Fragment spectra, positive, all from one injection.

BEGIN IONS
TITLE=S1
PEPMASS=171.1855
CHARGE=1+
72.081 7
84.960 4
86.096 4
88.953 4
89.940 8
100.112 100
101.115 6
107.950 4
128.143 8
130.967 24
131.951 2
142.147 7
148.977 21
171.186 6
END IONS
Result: Likely formula C10H22N2 ([M+H]+, ion C10H23N2+). This scan alone may not settle the call. Estimated probability 0.83. RT = 0.1 min.
Candidates for C10H22N2 [M+H]+, with the chance of each: N,N,N',N'-tetraethylethene-1,2-diamine, CCN(C=CN(CC)CC)CC: 0.16 | other: 0.84
Fragment ions: 171.186 C10H23N2+ precursor | 128.143 C8H18N+ | 100.112 C6H14N+ | 72.081 C4H10N+

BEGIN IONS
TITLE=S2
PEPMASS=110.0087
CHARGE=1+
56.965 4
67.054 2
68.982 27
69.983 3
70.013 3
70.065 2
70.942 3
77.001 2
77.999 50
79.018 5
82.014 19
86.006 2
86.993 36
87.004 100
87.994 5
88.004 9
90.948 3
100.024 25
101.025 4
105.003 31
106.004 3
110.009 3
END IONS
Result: Reads as magnesium adduct ion (MgC3H4NO2+). Estimated probability 0.96. RT = 0.1 min

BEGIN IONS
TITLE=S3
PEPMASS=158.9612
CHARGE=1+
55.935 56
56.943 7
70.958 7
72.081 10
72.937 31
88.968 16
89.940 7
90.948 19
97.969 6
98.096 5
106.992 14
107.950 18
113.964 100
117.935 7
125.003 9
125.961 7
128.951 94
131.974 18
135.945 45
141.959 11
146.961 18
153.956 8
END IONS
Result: Likely inorganic or metal-containing ion. Estimated probability 0.80. RT = 0.1 min

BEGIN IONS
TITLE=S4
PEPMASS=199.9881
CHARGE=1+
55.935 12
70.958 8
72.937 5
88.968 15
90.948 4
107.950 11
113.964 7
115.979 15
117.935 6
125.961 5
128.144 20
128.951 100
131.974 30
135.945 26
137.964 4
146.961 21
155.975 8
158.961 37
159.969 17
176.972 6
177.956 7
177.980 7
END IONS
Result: Likely inorganic or metal-containing ion. Estimated probability 0.80. RT = 0.1 min

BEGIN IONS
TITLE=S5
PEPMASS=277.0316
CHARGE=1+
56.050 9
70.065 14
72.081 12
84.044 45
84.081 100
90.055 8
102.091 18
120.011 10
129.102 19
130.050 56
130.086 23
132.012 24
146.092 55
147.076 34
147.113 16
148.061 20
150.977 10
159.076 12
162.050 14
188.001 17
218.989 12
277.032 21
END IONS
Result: By mass alone: 148.061 C5H10NO4+, 130.050 C5H8NO3+, 90.055 C3H8NO2+, 84.044 C4H6NO+, 72.081 C4H10N+, 70.065 C4H8N+, 56.050 C3H6N+. No formula scored well. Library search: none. RT = 0.3 min

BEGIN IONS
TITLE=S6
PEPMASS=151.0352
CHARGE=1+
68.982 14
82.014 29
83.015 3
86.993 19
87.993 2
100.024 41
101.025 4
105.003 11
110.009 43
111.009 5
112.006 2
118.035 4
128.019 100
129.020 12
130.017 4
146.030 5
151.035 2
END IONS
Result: Reads as magnesium adduct ion (MgC5H7N2O2+). Estimated probability 0.79. RT = 0.1 min

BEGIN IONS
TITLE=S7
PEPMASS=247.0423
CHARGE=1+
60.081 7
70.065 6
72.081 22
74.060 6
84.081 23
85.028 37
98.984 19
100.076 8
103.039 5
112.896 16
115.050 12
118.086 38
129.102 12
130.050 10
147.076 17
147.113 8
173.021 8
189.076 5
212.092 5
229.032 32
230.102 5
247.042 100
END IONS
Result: Mass differences fit H2O to 229.032. By mass alone: 115.050 C4H7N2O2+, 103.039 C4H7O3+, 85.028 C4H5O2+. Candidate ion formulas, none certain: C5H15N2O5S2+ (67% of fragment height). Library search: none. RT = 0.3 min

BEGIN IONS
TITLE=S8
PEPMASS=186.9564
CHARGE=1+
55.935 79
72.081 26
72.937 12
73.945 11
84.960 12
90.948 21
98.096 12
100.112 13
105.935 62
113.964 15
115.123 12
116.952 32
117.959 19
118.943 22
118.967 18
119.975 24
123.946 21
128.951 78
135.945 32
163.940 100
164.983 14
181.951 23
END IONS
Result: Likely inorganic or metal-containing ion. Estimated probability 0.80. RT = 0.1 min

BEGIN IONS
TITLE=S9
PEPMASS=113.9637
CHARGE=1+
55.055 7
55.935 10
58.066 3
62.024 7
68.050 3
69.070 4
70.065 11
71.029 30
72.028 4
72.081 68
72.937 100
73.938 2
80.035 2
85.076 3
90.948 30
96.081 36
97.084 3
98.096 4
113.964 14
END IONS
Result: Reads as iron adduct ion (FeC2H4NO+). This scan alone may not settle the call. Estimated probability 0.95. RT = 0.1 min

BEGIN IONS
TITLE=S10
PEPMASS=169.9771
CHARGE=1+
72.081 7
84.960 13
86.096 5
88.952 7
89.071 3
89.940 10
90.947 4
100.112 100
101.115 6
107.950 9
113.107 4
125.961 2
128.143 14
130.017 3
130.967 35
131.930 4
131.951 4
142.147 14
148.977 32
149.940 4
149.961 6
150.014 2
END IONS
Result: Reads as iron adduct ion (FeC4H6N2O2+). Estimated probability 0.97. RT = 0.2 min

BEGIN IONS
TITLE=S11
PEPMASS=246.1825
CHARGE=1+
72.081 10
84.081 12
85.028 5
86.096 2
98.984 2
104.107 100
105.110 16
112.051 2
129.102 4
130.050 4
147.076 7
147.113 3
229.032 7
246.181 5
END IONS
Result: By mass alone: 147.076 C5H11N2O3+, 104.107 C5H14NO+, 85.028 C4H5O2+, 84.081 C5H10N+, 72.081 C4H10N+. No formula scored well. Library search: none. RT = 0.2 min

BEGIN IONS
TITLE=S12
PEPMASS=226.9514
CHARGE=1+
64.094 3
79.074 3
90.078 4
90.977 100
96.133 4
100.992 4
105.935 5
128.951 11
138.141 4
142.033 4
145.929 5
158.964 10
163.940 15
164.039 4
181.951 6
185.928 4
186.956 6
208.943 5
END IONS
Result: Likely inorganic or metal-containing ion. Estimated probability 0.80. RT = 0.1 min

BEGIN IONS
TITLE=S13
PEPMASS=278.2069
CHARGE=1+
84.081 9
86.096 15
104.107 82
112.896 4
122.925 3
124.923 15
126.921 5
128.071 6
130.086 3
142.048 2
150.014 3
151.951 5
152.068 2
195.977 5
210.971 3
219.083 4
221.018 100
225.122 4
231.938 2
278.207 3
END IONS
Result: Ion formula probably C12H28N3O4+. This ion alone may not settle the call. Much of the strong signal is not assigned to this ion. RT = 0.2 min

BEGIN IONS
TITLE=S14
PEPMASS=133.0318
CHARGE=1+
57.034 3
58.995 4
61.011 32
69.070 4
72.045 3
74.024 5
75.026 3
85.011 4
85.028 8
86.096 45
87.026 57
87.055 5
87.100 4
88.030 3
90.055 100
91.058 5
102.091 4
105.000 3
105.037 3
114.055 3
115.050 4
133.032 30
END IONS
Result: Mass differences fit CH2O2 to 87.026. By mass alone: 85.028 C4H5O2+. No formula scored well. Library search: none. RT = 0.3 min

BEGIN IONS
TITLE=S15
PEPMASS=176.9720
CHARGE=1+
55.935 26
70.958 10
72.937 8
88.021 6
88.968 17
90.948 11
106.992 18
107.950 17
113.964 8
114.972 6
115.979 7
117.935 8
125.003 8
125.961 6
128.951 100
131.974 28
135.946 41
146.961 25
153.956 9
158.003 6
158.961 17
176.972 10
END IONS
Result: Likely inorganic or metal-containing ion. Estimated probability 0.80. RT = 0.1 min

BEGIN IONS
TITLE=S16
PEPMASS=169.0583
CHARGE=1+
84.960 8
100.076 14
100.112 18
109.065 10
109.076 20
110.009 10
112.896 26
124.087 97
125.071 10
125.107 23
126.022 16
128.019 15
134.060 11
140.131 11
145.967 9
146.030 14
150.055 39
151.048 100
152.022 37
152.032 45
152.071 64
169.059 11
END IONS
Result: Tentatively Glutamine, NC(=O)CCC(N)C(=O)O or a related isomer (C5H10N2O3, [M+Na]+). Much of the strong signal is not assigned to this ion. RT = 0.3 min

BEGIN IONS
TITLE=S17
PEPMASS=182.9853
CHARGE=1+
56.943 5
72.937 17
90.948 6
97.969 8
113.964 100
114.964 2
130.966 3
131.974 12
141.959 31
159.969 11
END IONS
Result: Likely inorganic or metal-containing ion. Estimated probability 0.80. RT = 0.1 min

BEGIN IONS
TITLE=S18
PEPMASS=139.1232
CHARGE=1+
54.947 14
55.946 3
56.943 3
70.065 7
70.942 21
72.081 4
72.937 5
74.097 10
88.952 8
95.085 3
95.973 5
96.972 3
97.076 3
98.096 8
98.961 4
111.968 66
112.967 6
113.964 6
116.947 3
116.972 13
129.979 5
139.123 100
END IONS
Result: Ion formula probably C8H15N2+. This spectrum alone may not be enough to confirm it. Much of the strong signal is not assigned to this ion. RT = 0.1 min

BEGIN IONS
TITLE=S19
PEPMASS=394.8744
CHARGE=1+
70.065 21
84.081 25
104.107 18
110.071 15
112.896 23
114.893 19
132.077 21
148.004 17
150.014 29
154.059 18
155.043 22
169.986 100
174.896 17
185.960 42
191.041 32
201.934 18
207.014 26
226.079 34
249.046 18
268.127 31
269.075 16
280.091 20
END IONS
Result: By mass alone: 110.071 C5H8N3+, 104.107 C5H14NO+, 84.081 C5H10N+, 70.065 C4H8N+. No formula scored well. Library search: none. RT = 0.3 min

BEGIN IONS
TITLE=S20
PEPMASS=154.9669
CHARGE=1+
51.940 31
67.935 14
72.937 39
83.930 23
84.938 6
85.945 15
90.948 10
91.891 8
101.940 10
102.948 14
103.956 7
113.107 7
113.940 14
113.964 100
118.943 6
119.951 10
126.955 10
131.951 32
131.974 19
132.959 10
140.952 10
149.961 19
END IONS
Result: Likely inorganic or metal-containing ion. Estimated probability 0.80. RT = 0.1 min

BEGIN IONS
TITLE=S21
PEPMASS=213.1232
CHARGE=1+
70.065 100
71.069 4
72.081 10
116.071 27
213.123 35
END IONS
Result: Tentatively Pro-Pro, O=C(O)C1CCCN1C(=O)C1CCCN1 or a related isomer (C10H16N2O3, [M+H]+). Estimated probability 0.59. RT = 0.3 min.
Candidates for C10H16N2O3 [M+H]+, with the chance of each: Pro-Pro, O=C(O)C1CCCN1C(=O)C1CCCN1: 0.59 | other: 0.41
Fragment ions: 213.123 C10H17N2O3+ precursor | 116.071 C5H10NO2+ | 72.081 C4H10N+ | 70.065 C4H8N+

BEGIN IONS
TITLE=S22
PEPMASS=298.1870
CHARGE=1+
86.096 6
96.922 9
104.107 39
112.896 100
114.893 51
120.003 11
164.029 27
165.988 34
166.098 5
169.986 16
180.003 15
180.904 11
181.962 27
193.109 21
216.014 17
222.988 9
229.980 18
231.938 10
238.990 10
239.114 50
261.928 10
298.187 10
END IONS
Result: Ion formula probably C13H24N5O3+. This scan alone may not settle the call. Much of the strong signal is not assigned to this ion. RT = 0.2 min

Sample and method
Organism or sample type: Mus sp.
Mass spectrometer: Q Exactive
Material: small intestine lumen contents
Dataset: Mice GI lumen contents
Keywords: Metabolomics, Mice, Mice GI contents
Accession: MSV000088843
